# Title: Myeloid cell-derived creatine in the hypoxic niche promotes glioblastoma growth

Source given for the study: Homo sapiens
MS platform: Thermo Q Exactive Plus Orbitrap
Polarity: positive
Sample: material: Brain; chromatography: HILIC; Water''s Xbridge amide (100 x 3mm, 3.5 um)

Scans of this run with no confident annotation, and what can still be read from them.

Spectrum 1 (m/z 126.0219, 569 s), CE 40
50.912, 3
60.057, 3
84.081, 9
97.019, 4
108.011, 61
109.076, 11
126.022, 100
[M+H]+ of C2H7NO3S; best candidate, uncertain: Taurine, NCCS(=O)(=O)O. (p = 0.61).
Chance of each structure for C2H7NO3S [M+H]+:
Taurine, NCCS(=O)(=O)O (0.61)
other (0.39)
Peak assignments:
108.011 = C2H6NO2S+ (loss of H2O)
126.022 = C2H8NO3S+ (precursor)

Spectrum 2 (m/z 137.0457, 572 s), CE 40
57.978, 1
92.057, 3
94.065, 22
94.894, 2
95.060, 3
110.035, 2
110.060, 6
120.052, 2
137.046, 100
Ion formula probably C5H5N4O+. This spectrum alone may not be enough to confirm it. The spectrum may be mixed.

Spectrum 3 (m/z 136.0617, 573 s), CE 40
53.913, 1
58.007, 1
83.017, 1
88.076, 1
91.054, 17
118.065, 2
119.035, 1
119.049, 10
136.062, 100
Composition C5H6N5+; not identified further. The spectrum may be mixed.
